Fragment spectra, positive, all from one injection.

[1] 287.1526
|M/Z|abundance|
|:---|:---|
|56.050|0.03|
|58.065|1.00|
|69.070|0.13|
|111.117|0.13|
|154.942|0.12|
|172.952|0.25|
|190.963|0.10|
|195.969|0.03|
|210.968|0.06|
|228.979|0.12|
By mass alone: 111.117 C8H15+, 69.070 C5H9+, 58.065 C3H8N+. It comes off at 6.5 min.

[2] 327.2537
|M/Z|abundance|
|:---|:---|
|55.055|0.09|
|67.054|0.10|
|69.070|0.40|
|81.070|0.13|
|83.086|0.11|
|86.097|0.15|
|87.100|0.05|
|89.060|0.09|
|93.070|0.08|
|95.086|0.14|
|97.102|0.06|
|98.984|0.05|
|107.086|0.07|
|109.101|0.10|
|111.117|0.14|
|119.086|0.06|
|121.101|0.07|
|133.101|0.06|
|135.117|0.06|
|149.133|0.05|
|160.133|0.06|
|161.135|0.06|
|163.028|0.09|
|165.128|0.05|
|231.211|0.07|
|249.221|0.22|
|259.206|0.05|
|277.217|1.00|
By mass alone: 135.117 C10H15+, 121.101 C9H13+, 119.086 C9H11+, 111.117 C8H15+, 109.101 C8H13+, 107.086 C8H11+, 97.102 C7H13+, 95.086 C7H11+, 93.070 C7H9+, 89.060 C4H9O2+, 86.097 C5H12N+, 83.086 C6H11+, 81.070 C6H9+, 69.070 C5H9+, 67.054 C5H7+, 55.055 C4H7+. It comes off at 6.6 min.

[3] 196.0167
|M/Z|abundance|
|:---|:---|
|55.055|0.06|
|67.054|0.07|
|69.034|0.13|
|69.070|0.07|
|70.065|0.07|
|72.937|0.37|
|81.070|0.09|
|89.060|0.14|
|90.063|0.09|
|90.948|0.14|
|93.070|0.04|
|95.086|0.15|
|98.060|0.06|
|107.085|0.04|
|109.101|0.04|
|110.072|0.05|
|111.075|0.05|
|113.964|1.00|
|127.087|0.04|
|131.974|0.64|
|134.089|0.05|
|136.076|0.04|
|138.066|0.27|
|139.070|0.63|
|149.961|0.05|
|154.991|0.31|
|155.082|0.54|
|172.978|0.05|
Reads as iron adduct ion (FeC6H10N3O+). (p = 0.91). It comes off at 6.7 min.

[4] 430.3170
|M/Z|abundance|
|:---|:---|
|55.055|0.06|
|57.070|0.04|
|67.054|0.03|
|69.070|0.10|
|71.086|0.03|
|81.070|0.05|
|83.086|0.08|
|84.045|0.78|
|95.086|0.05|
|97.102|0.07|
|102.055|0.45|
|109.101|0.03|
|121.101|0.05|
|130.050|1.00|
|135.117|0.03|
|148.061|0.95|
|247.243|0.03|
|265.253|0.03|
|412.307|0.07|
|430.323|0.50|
By mass alone: 130.050 C5H8NO3+, 102.055 C4H8NO2+, 97.102 C7H13+, 84.045 C4H6NO+, 83.086 C6H11+, 69.070 C5H9+, 55.055 C4H7+. It comes off at 6.9 min.

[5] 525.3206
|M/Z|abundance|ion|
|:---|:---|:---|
|55.055|0.11|C4H7+|
|57.034|0.04|C3H5O+|
|57.070|0.06|C4H9+|
|67.055|0.09|C5H7+|
|69.070|0.20|C5H9+|
|71.086|0.03||
|81.070|0.13|C6H9+|
|83.086|0.15|C6H11+|
|93.070|0.03||
|95.086|0.16|C7H11+|
|97.102|0.10|C7H13+|
|98.985|0.20|H4O4P+|
|109.102|0.08|C8H13+|
|121.102|0.05|C9H13+|
|123.117|0.04|C9H15+|
|135.117|0.03||
|155.011|0.17|C3H8O5P+|
|173.022|0.06|C3H10O6P+|
|279.270|0.04||
|353.307|1.00|C22H41O3+|
|489.298|0.04||
A weak lead: LPG 19:1, C25H49O9P, [M+H]+. (p = 0.60). It comes off at 7.0 min.

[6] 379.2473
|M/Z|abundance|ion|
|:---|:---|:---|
|55.055|0.04|C4H7+|
|57.070|0.05|C4H9+|
|67.055|0.07|C5H7+|
|68.050|0.06||
|69.070|0.06|C5H9+|
|79.054|0.03|C6H7+|
|81.070|0.13|C6H9+|
|83.086|0.05|C6H11+|
|86.060|0.03||
|93.070|0.05|C7H9+|
|95.086|0.15|C7H11+|
|97.102|0.03|C7H13+|
|107.086|0.05|C8H11+|
|109.102|0.09|C8H13+|
|119.086|0.03|C9H11+|
|121.102|0.05|C9H13+|
|123.117|0.05|C9H15+|
|126.055|0.03||
|133.101|0.03|C10H13+|
|135.117|0.02|C10H15+|
|163.149|0.03|C12H19+|
|265.179|0.03|C16H25O3+|
|305.249|0.03|C20H33O2+ (loss of H3NaO3)|
|319.264|0.03||
|347.260|0.03||
|361.275|0.06||
|361.314|0.02||
|379.246|1.00|C20H36NaO5+ precursor|
Tentative composition C20H36NaO5+. It comes off at 7.1 min.

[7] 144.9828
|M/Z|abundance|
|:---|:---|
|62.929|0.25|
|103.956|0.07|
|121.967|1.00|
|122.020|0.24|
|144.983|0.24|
Reads as inorganic or metal-containing ion. (p = 0.80). It comes off at 7.2 min.

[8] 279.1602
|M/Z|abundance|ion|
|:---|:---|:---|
|57.070|0.11|C4H9+|
|149.024|1.00|C8H5O3+|
|218.149|0.07||
|227.155|0.15||
|236.160|0.03||
Ion C16H23O4+, likely [M+H]+ of C16H22O4; structure open. (p = 0.96). It comes off at 7.3 min.
Possible structures for C16H22O4 [M+H]+ (probability): Dibutyl phthalate, CCCCOC(=O)c1ccccc1C(=O)OCCCC, p=30%; Diisobutyl phthalate, CC(C)COC(=O)c1ccccc1C(=O)OCC(C)C, p=8%; something else, p=62%

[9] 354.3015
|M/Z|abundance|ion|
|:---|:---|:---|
|55.055|0.19|C4H7+|
|57.070|0.11|C4H9+|
|60.045|0.37|C2H6NO+|
|67.055|0.08|C5H7+|
|69.070|0.46|C5H9+|
|71.086|0.05|C5H11+|
|81.070|0.16|C6H9+|
|83.086|0.34|C6H11+|
|93.070|0.04|C7H9+|
|95.086|0.17|C7H11+|
|97.102|0.27|C7H13+|
|100.112|0.33|C6H14N+|
|107.086|0.07|C8H11+|
|109.102|0.13|C8H13+|
|111.117|0.10|C8H15+|
|114.128|0.08|C7H16N+|
|121.102|0.05|C9H13+|
|123.117|0.06|C9H15+|
|133.101|0.07|C10H13+|
|142.124|0.09|C8H16NO+|
|147.117|0.05|C11H15+|
|210.186|0.06|C13H24NO+|
|252.196|0.05|C15H26NO2+|
|277.253|0.13|C19H33O+ (loss of C2H7NO2)|
|294.281|0.12|C19H36NO+ (loss of C2H4O2)|
|312.291|0.94|C19H38NO2+ (loss of C2H2O)|
|336.295|0.13||
|354.302|1.00|C21H40NO3+ precursor|
Ion C21H40NO3+, likely [M+H]+ of C21H39NO3; structure open. (p = 0.71). It comes off at 7.4 min.

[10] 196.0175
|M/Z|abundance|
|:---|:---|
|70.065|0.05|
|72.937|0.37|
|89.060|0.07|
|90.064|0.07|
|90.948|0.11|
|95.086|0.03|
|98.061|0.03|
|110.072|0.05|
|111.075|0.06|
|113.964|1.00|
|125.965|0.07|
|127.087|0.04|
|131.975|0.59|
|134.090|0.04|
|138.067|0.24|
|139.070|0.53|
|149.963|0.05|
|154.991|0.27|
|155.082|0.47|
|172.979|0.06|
Reads as iron adduct ion (FeC6H10N3O+). (p = 0.91). It comes off at 7.4 min.

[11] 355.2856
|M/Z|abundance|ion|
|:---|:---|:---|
|55.055|0.07|C4H7+|
|57.070|0.06|C4H9+|
|67.055|0.09|C5H7+|
|69.070|0.16|C5H9+|
|79.054|0.04|C6H7+|
|81.070|0.17|C6H9+|
|83.086|0.11|C6H11+|
|93.070|0.10|C7H9+|
|95.086|0.17|C7H11+|
|97.101|0.08|C7H13+|
|105.070|0.04||
|107.086|0.08|C8H11+|
|109.101|0.12|C8H13+|
|119.086|0.06|C9H11+|
|121.101|0.08|C9H13+|
|123.117|0.06|C9H15+|
|133.101|0.06|C10H13+|
|135.117|0.08|C10H15+|
|147.117|0.05|C11H15+|
|149.133|0.05|C11H17+|
|163.149|0.04|C12H19+|
|165.128|0.06|C11H17O+|
|259.242|0.06|C19H31+ (loss of C2H8O4)|
|277.253|0.27|C19H33O+ (loss of C2H6O3)|
|287.238|0.04||
|305.249|1.00|C20H33O2+ (loss of CH6O2)|
|323.259|0.05|C20H35O3+ (loss of CH4O)|
|355.285|0.07|C21H39O4+ precursor|
Ion C21H39O4+, likely [M+H]+ of C21H38O4; structure open. (p = 0.92). It comes off at 7.6 min.

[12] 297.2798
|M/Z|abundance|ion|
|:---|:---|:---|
|55.055|0.23|C4H7+|
|57.070|0.17|C4H9+|
|67.055|0.19|C5H7+|
|69.070|0.38|C5H9+|
|71.049|0.09|C4H7O+|
|71.086|0.09|C5H11+|
|79.054|0.05|C6H7+|
|81.070|0.37|C6H9+|
|83.086|0.30|C6H11+|
|85.065|0.11|C5H9O+|
|85.102|0.04|C6H13+|
|93.070|0.08|C7H9+|
|95.086|0.43|C7H11+|
|97.102|0.20|C7H13+|
|99.081|0.06|C6H11O+|
|107.086|0.09|C8H11+|
|109.101|0.29|C8H13+|
|111.117|0.07|C8H15+|
|121.101|0.10|C9H13+|
|123.117|0.16|C9H15+|
|135.117|0.09|C10H15+|
|137.133|0.07|C10H17+|
|149.133|0.06|C11H17+|
|163.149|0.04|C12H19+|
|177.164|0.04||
|186.032|0.05||
|261.258|0.04|C19H33+ (loss of 2 H2O)|
|297.280|1.00|C19H37O2+ precursor|
A weak lead: FA 18:1 methyl ester, C19H36O2, [M+H]+. (p = 0.62). It comes off at 7.6 min.

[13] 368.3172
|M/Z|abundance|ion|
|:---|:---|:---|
|55.055|0.15|C4H7+|
|57.070|0.09|C4H9+|
|60.045|0.40|C2H6NO+|
|67.055|0.08|C5H7+|
|69.070|0.29|C5H9+|
|81.070|0.17|C6H9+|
|83.086|0.26|C6H11+|
|93.070|0.06|C7H9+|
|95.086|0.16|C7H11+|
|97.102|0.19|C7H13+|
|107.086|0.04|C8H11+|
|109.102|0.11|C8H13+|
|111.117|0.08|C8H15+|
|114.128|0.13|C7H16N+|
|121.102|0.05|C9H13+|
|123.117|0.05|C9H15+|
|133.102|0.04|C10H13+|
|135.117|0.05|C10H15+|
|149.133|0.04|C11H17+|
|161.133|0.04|C12H17+|
|210.186|0.07|C13H24NO+|
|228.196|0.05|C13H26NO2+|
|291.269|0.08|C20H35O+ (loss of C2H7NO2)|
|308.296|0.30|C20H38NO+ (loss of C2H4O2)|
|326.307|0.64|C20H40NO2+ (loss of C2H2O)|
|327.079|0.07||
|350.312|0.09||
|368.317|1.00|C22H42NO3+ precursor|
Tentative composition C22H42NO3+. (p = 0.81). It comes off at 7.7 min.

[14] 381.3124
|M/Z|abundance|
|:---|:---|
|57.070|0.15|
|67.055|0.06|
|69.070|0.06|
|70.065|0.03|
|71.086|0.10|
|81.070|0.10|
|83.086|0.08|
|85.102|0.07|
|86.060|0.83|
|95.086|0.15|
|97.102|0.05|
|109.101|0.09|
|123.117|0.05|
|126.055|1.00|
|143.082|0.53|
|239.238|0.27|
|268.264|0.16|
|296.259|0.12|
Tentative formulas, best first: C22H41N2O3+ (score 0.47, explains 100%). By mass alone: 126.055 C6H8NO2+, 123.117 C9H15+, 109.101 C8H13+, 95.086 C7H11+, 86.060 C4H8NO+, 85.102 C6H13+, 83.086 C6H11+, 81.070 C6H9+, 71.086 C5H11+, 69.070 C5H9+, 67.055 C5H7+, 57.070 C4H9+. It comes off at 7.9 min.

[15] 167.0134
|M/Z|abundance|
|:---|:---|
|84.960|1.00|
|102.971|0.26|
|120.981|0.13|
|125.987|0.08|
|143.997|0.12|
Reads as inorganic or metal-containing ion. (p = 0.80). It comes off at 7.9 min.

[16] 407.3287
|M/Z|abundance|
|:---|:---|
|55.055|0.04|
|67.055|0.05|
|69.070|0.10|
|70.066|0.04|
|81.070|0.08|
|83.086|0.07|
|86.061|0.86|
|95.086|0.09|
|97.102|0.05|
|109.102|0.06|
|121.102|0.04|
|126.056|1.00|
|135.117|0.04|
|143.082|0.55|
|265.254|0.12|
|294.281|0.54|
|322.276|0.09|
Tentative formulas, best first: C24H43N2O3+ (score 0.23, explains 100%). By mass alone: 126.056 C6H8NO2+, 109.102 C8H13+, 95.086 C7H11+, 86.061 C4H8NO+, 83.086 C6H11+, 81.070 C6H9+, 69.070 C5H9+, 67.055 C5H7+. It comes off at 8.0 min.

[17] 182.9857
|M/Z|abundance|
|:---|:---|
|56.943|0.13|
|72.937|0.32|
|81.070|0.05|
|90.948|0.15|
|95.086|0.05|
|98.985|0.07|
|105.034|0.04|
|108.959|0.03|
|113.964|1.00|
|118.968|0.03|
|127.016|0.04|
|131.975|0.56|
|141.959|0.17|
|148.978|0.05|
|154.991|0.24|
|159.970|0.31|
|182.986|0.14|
Reads as inorganic or metal-containing ion. (p = 0.80). It comes off at 8.1 min.

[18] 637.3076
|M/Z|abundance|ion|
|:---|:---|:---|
|57.070|0.22|C4H9+|
|83.049|0.28|C5H7O+|
|91.054|0.04|C7H7+|
|105.070|0.03||
|141.070|0.05|C11H9+|
|147.117|0.21|C11H15+|
|151.016|0.04|C4H8O4P+|
|175.016|0.05|C6H8O4P+|
|227.048|0.04||
|239.048|0.07|C11H12O4P+|
|337.025|0.41||
|393.087|0.27|C15H23O8P2+|
|469.119|0.13|C21H27O8P2+|
|525.181|0.51|C25H35O8P2+|
|581.244|1.00|C29H43O8P2+ (loss of C4H8)|
|637.308|0.12|C33H51O8P2+ precursor|
Tentative composition C33H51O8P2+. (p = 0.66). It comes off at 8.1 min.
Possible structures for C33H50O8P2 [M+H]+ (probability): CC(C)(C)c1ccc(OP2(=O)OCC3(CO2)COP(=O)(Oc2ccc(C(C)(C)C)cc2C(C)(C)C)OC3)c(C(C)(C)C)c1, p=49%; something else, p=51%

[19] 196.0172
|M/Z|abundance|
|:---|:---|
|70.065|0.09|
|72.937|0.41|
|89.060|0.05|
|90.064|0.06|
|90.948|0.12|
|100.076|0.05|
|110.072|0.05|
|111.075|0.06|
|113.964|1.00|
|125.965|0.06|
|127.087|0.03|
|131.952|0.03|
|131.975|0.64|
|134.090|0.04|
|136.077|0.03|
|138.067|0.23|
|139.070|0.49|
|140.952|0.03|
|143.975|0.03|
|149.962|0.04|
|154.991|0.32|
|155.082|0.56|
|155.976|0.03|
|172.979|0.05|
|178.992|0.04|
Reads as iron adduct ion (FeC6H10N3O+). (p = 0.91). It comes off at 8.1 min.

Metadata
Source given for the study: community of bacterial strains
Instrument: Q Exactive Plus
Setting: sponge outer cup
Method: Q Exactive Plus, C18, positive mode
Extract: ethyl acetate
Material: bacterial culture ethyl acetate extract
Medium: marine broth
Data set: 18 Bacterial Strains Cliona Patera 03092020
